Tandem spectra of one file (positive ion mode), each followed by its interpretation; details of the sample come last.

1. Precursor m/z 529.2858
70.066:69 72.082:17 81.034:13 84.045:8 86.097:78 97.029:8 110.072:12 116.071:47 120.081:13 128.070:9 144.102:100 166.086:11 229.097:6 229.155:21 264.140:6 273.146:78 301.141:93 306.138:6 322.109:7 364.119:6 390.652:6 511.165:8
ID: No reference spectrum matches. No confident formula. By mass alone: 144.102 C7H14NO2+, 120.081 C8H10N+, 116.071 C5H10NO2+, 110.072 C5H8N3+, 97.029 C5H5O2+, 86.097 C5H12N+, 84.045 C4H6NO+, 81.034 C5H5O+, 72.082 C4H10N+, 70.066 C4H8N+. Retention time: 8.4 min.

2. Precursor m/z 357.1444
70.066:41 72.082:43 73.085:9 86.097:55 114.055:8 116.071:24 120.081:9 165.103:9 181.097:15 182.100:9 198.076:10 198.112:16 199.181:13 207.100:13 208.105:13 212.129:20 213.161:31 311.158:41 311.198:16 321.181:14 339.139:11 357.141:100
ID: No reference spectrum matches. No confident formula. By mass alone: 165.103 C9H13N2O+, 120.081 C8H10N+, 116.071 C5H10NO2+, 114.055 C5H8NO2+, 86.097 C5H12N+, 72.082 C4H10N+, 70.066 C4H8N+. Retention time: 8.4 min.

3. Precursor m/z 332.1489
70.066:58[C4H8N+] 81.034:20[C5H5O+] 86.097:33[C5H12N+] 120.081:12[C8H10N+] 140.071:12[C7H10NO2+] 147.044:15[C9H7O2+] 147.092:14 148.048:10 148.076:11[C9H10NO+] 151.039:44[C8H7O3+] 206.119:51[C12H16NO2+] 207.122:100 211.145:16 218.082:10[C12H12NO3+] 225.122:15 226.126:11 286.109:25[C16H16NO4+] 286.146:25[C17H20NO3+] 287.142:13 304.172:11 314.103:36 314.143:32
ID: Ion C18H22NO5+, likely [M+H]+ of C18H21NO5; structure open. Estimated probability 0.83. Retention time: 8.4 min.

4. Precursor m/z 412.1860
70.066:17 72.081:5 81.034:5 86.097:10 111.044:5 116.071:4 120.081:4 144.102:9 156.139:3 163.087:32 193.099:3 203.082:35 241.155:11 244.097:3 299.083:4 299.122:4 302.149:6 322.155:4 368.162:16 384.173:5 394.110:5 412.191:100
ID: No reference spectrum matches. Tentative formulas, best first: C22H26N3O5+ (81% of fragment height). If right, neutral C22H25N3O5, [M+H]+. Assuming C22H26N3O5+: fragment formulas: 368.162 C20H22N3O4+, 299.083 C19H11N2O2+, 244.097 C14H14NO3+, 241.155 C12H21N2O3+, 203.082 C11H11N2O2+, 193.099 C10H13N2O2+, 163.087 C9H11N2O+, 156.139 C9H18NO+, 144.102 C7H14NO2+, 120.081 C8H10N+, 116.071 C5H10NO2+, 111.044 C6H7O2+, 86.097 C5H12N+, 81.034 C5H5O+, 72.081 C4H10N+, 70.066 C4H8N+. Retention time: 8.4 min.

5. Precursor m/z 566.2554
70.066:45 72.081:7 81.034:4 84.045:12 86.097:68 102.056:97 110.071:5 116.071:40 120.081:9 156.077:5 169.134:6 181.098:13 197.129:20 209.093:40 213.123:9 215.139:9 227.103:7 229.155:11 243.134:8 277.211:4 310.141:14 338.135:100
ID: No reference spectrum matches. No confident formula. By mass alone: 116.071 C5H10NO2+, 110.071 C5H8N3+, 102.056 C4H8NO2+, 86.097 C5H12N+, 84.045 C4H6NO+, 72.081 C4H10N+, 70.066 C4H8N+. Retention time: 8.4 min.

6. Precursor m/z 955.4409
70.066:69[C4H8N+] 86.097:7[C5H12N+] 102.056:6[C4H8NO2+] 110.072:11[C5H8N3+] 116.071:7[C5H10NO2+] 199.108:18[C9H15N2O3+] 209.093:6[C10H13N2O3+] 217.135:17[C13H17N2O+] 227.103:48[C10H15N2O4+] 233.129:36[C13H17N2O2+] 245.113:100 261.123:15[C12H15N5O2+•] 263.139:5 322.177:17[C16H24N3O4+] 338.136:19[C15H20N3O6+] 342.166:10[C11H20N9O4+] 355.162:5 356.144:15 360.191:5[C15H22N9O2+] 453.197:6 457.244:5 471.211:6
ID: Ion formula probably C46H59N12O11+. Estimated probability 0.53. Retention time: 8.4 min.

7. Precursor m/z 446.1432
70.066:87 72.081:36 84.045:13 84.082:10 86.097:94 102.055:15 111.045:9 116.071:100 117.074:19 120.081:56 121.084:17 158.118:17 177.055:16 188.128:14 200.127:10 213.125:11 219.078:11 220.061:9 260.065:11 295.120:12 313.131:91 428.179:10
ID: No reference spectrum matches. No confident formula. By mass alone: 158.118 C8H16NO2+, 120.081 C8H10N+, 116.071 C5H10NO2+, 111.045 C6H7O2+, 102.055 C4H8NO2+, 86.097 C5H12N+, 84.082 C5H10N+, 84.045 C4H6NO+, 72.081 C4H10N+, 70.066 C4H8N+. Retention time: 8.4 min.

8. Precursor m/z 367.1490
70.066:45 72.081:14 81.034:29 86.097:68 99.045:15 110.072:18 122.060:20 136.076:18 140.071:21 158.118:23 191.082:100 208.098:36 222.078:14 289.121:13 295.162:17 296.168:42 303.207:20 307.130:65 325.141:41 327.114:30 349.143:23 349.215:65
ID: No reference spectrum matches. Tentative formulas, best first: C17H23N2O7+ (67% of fragment height). Losses from the precursor: C2H2O to 325.141, C2H4O2 to 307.130. By mass alone: 158.118 C8H16NO2+, 140.071 C7H10NO2+, 136.076 C8H10NO+, 122.060 C7H8NO+, 110.072 C5H8N3+, 99.045 C5H7O2+, 86.097 C5H12N+, 81.034 C5H5O+, 72.081 C4H10N+, 70.066 C4H8N+. Retention time: 8.4 min.

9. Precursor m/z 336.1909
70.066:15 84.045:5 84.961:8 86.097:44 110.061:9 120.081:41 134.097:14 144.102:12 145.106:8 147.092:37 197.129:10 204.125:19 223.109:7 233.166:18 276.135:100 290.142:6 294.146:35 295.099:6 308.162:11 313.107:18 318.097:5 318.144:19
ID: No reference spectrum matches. Tentative formulas, best first: C17H26N3O4+ (78% of fragment height). If right, neutral C17H25N3O4, [M+H]+. Assuming C17H26N3O4+: fragment formulas: 308.162 C15H22N3O4+, 294.146 C14H20N3O4+, 276.135 C14H18N3O3+, 233.166 C14H21N2O+, 223.109 C11H15N2O3+, 204.125 C9H18NO4+, 197.129 C10H17N2O2+, 147.092 C9H11N2+, 144.102 C7H14NO2+, 134.097 C9H12N+, 120.081 C8H10N+, 110.061 C6H8NO+, 86.097 C5H12N+, 84.045 C4H6NO+, 70.066 C4H8N+. Losses from the precursor: C2H4 to 308.162, C3H6 to 294.146. Retention time: 8.5 min.

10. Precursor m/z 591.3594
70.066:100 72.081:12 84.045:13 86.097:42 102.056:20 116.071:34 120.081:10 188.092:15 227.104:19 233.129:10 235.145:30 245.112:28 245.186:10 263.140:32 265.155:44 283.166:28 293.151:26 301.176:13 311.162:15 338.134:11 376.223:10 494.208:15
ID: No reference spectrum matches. No confident formula. By mass alone: 120.081 C8H10N+, 116.071 C5H10NO2+, 102.056 C4H8NO2+, 86.097 C5H12N+, 84.045 C4H6NO+, 72.081 C4H10N+, 70.066 C4H8N+. Retention time: 8.5 min.

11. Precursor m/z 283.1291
70.066:10[C4H8N+] 86.097:17[C5H12N+] 89.060:10[C4H9O2+] 97.029:7[C5H5O2+] 121.029:21[C7H5O2+] 121.065:39[C8H9O+] 124.076:68[C7H10NO+] 135.092:19[C8H11N2+] 137.060:13[C8H9O2+] 138.092:8[C8H12NO+] 152.035:24[C7H6NO3+] 152.071:33[C8H10NO2+] 163.087:100[C9H11N2O+] 165.055:7[C9H9O3+] 166.086:10[C9H12NO2+] 193.134:10[C11H17N2O+] 194.082:20[C10H12NO3+] 195.113:22[C10H15N2O2+] 199.108:22[C9H15N2O3+] 219.113:7[C12H15N2O2+] 223.109:7[C11H15N2O3+] 266.175:10
ID: Ion C13H19N2O5+, likely [M+H]+ of C13H18N2O5; structure open. Estimated probability 0.85. Retention time: 8.5 min.

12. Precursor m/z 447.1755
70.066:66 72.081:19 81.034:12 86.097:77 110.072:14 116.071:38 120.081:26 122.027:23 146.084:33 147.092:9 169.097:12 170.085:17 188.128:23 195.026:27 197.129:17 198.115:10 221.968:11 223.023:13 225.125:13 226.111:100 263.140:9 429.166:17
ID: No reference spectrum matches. No confident formula. Losses from the precursor: H2O to 429.166. By mass alone: 147.092 C9H11N2+, 120.081 C8H10N+, 116.071 C5H10NO2+, 110.072 C5H8N3+, 86.097 C5H12N+, 81.034 C5H5O+, 72.081 C4H10N+, 70.066 C4H8N+. Retention time: 8.5 min.

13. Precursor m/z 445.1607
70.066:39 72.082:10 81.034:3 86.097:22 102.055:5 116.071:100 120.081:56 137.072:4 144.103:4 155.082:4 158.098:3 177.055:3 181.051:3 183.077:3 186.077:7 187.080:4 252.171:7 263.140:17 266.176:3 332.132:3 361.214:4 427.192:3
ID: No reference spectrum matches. No confident formula. By mass alone: 120.081 C8H10N+, 116.071 C5H10NO2+, 86.097 C5H12N+, 70.066 C4H8N+. Retention time: 8.5 min.

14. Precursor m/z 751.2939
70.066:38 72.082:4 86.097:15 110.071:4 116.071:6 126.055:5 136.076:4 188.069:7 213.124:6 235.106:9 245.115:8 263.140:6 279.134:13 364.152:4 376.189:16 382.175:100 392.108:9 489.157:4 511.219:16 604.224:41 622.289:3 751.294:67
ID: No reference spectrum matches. No confident formula. By mass alone: 116.071 C5H10NO2+, 86.097 C5H12N+, 70.066 C4H8N+. Retention time: 8.5 min.

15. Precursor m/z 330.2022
70.066:17[C4H8N+] 72.082:100[C4H10N+] 81.034:10[C5H5O+] 84.045:4 86.097:29[C5H12N+] 97.029:5[C5H5O2+] 116.071:4[C5H10NO2+] 120.081:4[C8H10N+] 132.102:5[C6H14NO2+] 144.066:6[C6H10NO3+] 149.060:4 166.087:4[C9H12NO2+] 193.087:9 206.116:4 223.071:8 267.170:5 284.093:6 284.150:7[C14H22NO5+] 312.087:8 312.125:6 313.213:4 315.087:47
ID: Ion formula probably C15H28N3O5+. This ion alone may not settle the call. Estimated probability 0.74. Retention time: 8.5 min.

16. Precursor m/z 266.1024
70.066:24[C4H8N+] 72.082:7[C4H10N+] 83.050:10[C5H7O+] 98.061:7[C5H8NO+] 101.024:7[C4H5O3+] 120.081:36[C8H10N+] 142.123:100 148.039:14[C8H6NO2+] 152.107:24[C9H14NO+] 164.072:6[C9H10NO2+] 166.087:12[C9H12NO2+] 178.087:29[C10H12NO2+] 180.103:8[C10H14NO2+] 202.087:19[C12H12NO2+] 220.098:28[C12H14NO3+] 224.093:9[C11H14NO4+] 230.191:11 239.178:7 248.094:15 248.131:8 248.202:7 249.113:10
ID: Composition C13H16NO5+; not identified further. Estimated probability 0.99. Retention time: 8.5 min.

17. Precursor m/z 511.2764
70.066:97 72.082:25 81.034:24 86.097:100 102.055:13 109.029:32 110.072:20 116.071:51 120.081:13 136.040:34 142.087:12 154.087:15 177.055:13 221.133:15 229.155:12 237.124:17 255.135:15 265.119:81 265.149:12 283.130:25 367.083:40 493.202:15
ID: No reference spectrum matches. No confident formula. By mass alone: 154.087 C8H12NO2+, 142.087 C7H12NO2+, 120.081 C8H10N+, 116.071 C5H10NO2+, 110.072 C5H8N3+, 109.029 C6H5O2+, 102.055 C4H8NO2+, 86.097 C5H12N+, 81.034 C5H5O+, 72.082 C4H10N+, 70.066 C4H8N+. Retention time: 8.5 min.

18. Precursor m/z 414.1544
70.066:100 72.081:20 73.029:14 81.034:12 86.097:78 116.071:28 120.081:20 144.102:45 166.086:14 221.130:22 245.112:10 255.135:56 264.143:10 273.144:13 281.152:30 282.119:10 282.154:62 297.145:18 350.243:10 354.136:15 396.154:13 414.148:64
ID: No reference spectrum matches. No confident formula. Losses from the precursor: C2H4O2 to 354.136. By mass alone: 144.102 C7H14NO2+, 120.081 C8H10N+, 116.071 C5H10NO2+, 86.097 C5H12N+, 81.034 C5H5O+, 73.029 C3H5O2+, 72.081 C4H10N+, 70.066 C4H8N+. Retention time: 8.6 min.

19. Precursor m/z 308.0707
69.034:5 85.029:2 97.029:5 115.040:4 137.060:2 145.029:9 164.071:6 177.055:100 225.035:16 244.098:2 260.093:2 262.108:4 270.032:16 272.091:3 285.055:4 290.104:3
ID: Reads as calcium adduct ion (CaC9H20N2O5S+). Estimated probability 0.51. Retention time: 8.6 min.

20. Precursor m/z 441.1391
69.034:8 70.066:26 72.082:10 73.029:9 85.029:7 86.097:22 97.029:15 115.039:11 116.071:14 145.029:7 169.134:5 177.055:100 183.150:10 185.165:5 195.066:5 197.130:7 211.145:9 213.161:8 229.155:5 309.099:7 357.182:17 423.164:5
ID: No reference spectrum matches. Tentative formulas, best first: C17H27N2NaO8P+ (91% of fragment height). By mass alone: 116.071 C5H10NO2+, 115.039 C5H7O3+, 97.029 C5H5O2+, 86.097 C5H12N+, 85.029 C4H5O2+, 73.029 C3H5O2+, 72.082 C4H10N+, 70.066 C4H8N+, 69.034 C4H5O+. Retention time: 8.6 min.

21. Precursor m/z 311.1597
70.066:18[C4H8N+] 72.082:11[C4H10N+] 81.034:9[C5H5O+] 84.045:16[C4H6NO+] 86.097:19[C5H12N+] 120.081:33[C8H10N+] 136.076:40[C8H10NO+] 177.055:14[C10H9O3+] 178.059:10 179.060:18[C12H7N2+] 205.097:9 206.155:15[C13H20NO+] 209.093:10[C10H13N2O3+] 238.122:8 248.131:12 248.176:88 252.160:100[C14H22NO3+] 265.155:34[C14H21N2O3+] 269.186:9 283.145:12 293.128:19[C15H19NO5+•] 294.182:29
ID: Ion formula probably C15H23N2O5+. This ion alone may not settle the call. Estimated probability 0.62. Retention time: 8.6 min.

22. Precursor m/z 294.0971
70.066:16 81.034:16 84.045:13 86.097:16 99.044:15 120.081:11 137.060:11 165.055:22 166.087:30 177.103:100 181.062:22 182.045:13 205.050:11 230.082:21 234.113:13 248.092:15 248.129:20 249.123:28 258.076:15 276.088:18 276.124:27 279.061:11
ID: Ion formula probably C14H16NO6+. Retention time: 8.6 min.

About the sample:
Source given for the study: cereal vinegar sediment (food)
Acquired on: Q Exactive HF-X
Sample metadata: material: cereal vinegar sediment; method: positive mode, HSS T3, Q Exactive HF-X; extract: 80% methanol
Data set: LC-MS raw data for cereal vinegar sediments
